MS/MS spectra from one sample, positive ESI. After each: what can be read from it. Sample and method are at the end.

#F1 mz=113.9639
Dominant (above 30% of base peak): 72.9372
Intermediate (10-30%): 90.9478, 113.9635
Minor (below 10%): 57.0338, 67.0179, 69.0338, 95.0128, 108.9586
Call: Probably not a sample metabolite as such: iron adduct ion, FeC2H4NO+. Elutes at 5.3 min.

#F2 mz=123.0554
Dominant (above 30% of base peak): 123.0553 [C6H7N2O+ precursor]
Intermediate (10-30%): 80.0494 [C5H6N+], 83.0604
Minor (below 10%): 69.0446 [C3H5N2+], 81.0527, 84.0444 [C4H6NO+], 96.0443 [C5H6NO+]
Call: [M+H]+ of C6H6N2O, probably Nicotinamide, NC(=O)c1cccnc1. Likely class: Pyridines and derivatives. Elutes at 4.6 min.
Structure candidates for C6H6N2O [M+H]+, most likely first: Nicotinamide, NC(=O)c1cccnc1: 0.88 | Isonicotinamide, NC(=O)c1ccncc1: 0.06 | none of these: 0.06

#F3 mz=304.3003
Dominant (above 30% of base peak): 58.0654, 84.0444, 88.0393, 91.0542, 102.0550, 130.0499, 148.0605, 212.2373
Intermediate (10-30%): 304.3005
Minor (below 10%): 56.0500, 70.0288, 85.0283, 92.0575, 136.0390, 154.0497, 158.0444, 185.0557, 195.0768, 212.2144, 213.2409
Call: Ion formula C21H38N+; adduct and structure open. Much of the strong signal is not assigned to this ion. Elutes at 3.5 min.

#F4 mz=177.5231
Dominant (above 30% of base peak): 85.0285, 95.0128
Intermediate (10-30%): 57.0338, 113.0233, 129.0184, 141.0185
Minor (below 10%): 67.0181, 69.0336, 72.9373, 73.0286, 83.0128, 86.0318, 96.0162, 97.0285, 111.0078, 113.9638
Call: Formula: undetermined. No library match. Elutes at 5.3 min.

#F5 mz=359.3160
Dominant (above 30% of base peak): 57.0701 [C4H9+], 71.0856 [C5H11+], 85.1012 [C6H13+], 91.0543 [C7H7+], 95.0856 [C7H11+], 119.0856 [C9H11+]
Intermediate (10-30%): 58.0654, 67.0544 [C5H7+], 69.0699 [C5H9+], 81.0699 [C6H9+], 83.0855 [C6H11+], 97.1012 [C7H13+], 109.1012 [C8H13+], 268.3000
Minor (below 10%): 55.0546 [C4H7+], 57.0337 [C3H5O+], 72.0889, 75.0440, 89.0596, 111.1169, 117.0700, 123.1169 [C9H15+], 240.2689
Call: Tentatively the lipid MG 18:0 (C21H42O4, [M+H]+). Elutes at 3.1 min.

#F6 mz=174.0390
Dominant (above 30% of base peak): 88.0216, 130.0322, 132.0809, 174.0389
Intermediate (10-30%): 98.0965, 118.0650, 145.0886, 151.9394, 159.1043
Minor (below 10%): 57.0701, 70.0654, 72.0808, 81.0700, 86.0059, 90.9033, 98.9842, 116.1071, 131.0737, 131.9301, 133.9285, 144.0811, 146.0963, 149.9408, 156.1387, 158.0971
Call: Formula: undetermined. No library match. Elutes at 7.7 min.

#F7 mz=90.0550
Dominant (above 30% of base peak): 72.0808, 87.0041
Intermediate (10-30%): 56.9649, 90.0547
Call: Best ion formula, uncertain: C3H8NO2+. Much of the strong signal is not assigned to this ion. Elutes at 10.6 min.

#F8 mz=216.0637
Dominant (above 30% of base peak): 62.0602 [C2H8NO+], 74.0966 [C4H12N+], 98.9842 [H4O4P+]
Intermediate (10-30%): 53.0388 [C4H5+], 101.0600 [C5H9O2+], 111.0438, 116.0527, 141.0006, 142.0041, 142.9960, 155.0703, 173.0210 [C3H10O6P+], 173.0809
Minor (below 10%): 54.0425, 57.0703 [C4H9+], 83.0856, 116.0705 [C5H10NO2+], 129.0706
Call: [M+H]+ of C5H14NO6P, probably glycerol-3-phosphoethanolamine, NCCOP(=O)(O)OCC(O)CO. Likely class: Glycerophospholipids. Elutes at 10.4 min.
Structure candidates for C5H14NO6P [M+H]+, most likely first: glycerol-3-phosphoethanolamine, NCCOP(=O)(O)OCC(O)CO: 0.90 | none of these: 0.10

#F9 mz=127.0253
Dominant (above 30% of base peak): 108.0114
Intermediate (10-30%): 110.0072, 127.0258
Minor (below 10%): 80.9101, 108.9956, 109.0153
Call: Ion C2H8NO3S+, likely [M+H]+ of C2H7NO3S; structure open. What was isolated is the M+1 isotope of that ion. Elutes at 9.3 min.

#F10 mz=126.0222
Dominant (above 30% of base peak): 108.0116 [C2H6NO2S+], 126.0220 [C2H8NO3S+ precursor]
Intermediate (10-30%): 84.9599
Call: [M+H]+ of C2H7NO3S; probably Taurine, NCCS(=O)(=O)O or a near isomer. Likely class: Organic sulfonic acids and derivatives. Elutes at 9.9 min.
Structure candidates for C2H7NO3S [M+H]+, most likely first: Taurine, NCCS(=O)(=O)O: 0.38 | none of these: 0.62

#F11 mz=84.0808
Dominant (above 30% of base peak): 67.0543 [C5H7+], 84.0808 [C5H10N+ precursor]
Intermediate (10-30%): 56.0497 [C3H6N+], 69.0574
Call: Ion formula C5H10N+; adduct and structure open. A better scan would help confirm this. Elutes at 20.4 min.

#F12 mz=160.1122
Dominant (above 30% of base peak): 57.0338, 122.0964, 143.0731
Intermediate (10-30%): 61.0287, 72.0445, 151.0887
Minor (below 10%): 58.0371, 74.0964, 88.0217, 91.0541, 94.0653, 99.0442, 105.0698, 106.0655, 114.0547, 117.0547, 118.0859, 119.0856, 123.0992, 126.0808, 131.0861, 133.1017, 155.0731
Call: Ion C11H14N+, likely [M+H]+ of C11H13N; structure open. Elutes at 3.6 min.

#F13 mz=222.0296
Dominant (above 30% of base peak): 86.0964 [C5H12N+]
Intermediate (10-30%): 111.0801, 162.9556 [C2H5KO4P+], 220.0015
Minor (below 10%): 57.0701 [C4H9+], 69.0699, 71.0731, 81.0695, 83.0857, 104.1067, 107.0854, 109.0648, 109.1010, 112.0838, 119.0855, 121.0646, 121.1009, 123.1158, 137.0958, 149.0605, 153.0918, 175.1492, 177.0496, 177.1268, 193.1587, 222.0293 [C5H14KNO4P+ precursor]
Call: [M+K]+ of C5H14NO4P, probably Phosphocholine, C[N+](C)(C)CCOP(=O)([O-])O. Elutes at 14.5 min.
Structure candidates for C5H14NO4P [M+K]+, most likely first: Phosphocholine, C[N+](C)(C)CCOP(=O)([O-])O: 0.83 | none of these: 0.17

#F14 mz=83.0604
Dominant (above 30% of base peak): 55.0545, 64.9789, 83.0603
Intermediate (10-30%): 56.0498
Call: Ion C4H7N2+, likely [M+H]+ of C4H6N2; structure open. Elutes at 3.1 min.

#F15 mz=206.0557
Dominant (above 30% of base peak): 86.0964 [C5H12N+], 146.9818 [C2H5NaO4P+]
Intermediate (10-30%): 116.0528, 206.0549 [C5H14NNaO4P+ precursor]
Minor (below 10%): 71.0733, 88.0217, 130.0176, 149.0234, 178.0385
Call: [M+Na]+ of C5H14NO4P, probably Phosphocholine, C[N+](C)(C)CCOP(=O)([O-])O. Elutes at 14.2 min.
Structure candidates for C5H14NO4P [M+Na]+, most likely first: Phosphocholine, C[N+](C)(C)CCOP(=O)([O-])O: 0.78 | none of these: 0.22

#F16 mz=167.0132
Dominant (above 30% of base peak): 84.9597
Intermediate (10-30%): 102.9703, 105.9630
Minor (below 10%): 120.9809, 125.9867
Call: Likely inorganic or metal-containing ion. Elutes at 27.9 min.

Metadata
Species: Mus musculus
Preparation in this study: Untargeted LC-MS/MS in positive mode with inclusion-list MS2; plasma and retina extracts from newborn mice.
This injection: material: retina; method: positive mode LC-MS/MS
Study: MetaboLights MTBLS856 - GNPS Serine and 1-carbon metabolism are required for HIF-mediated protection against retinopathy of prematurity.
Tags: GNPS Metabolomics MetaboLights
Repository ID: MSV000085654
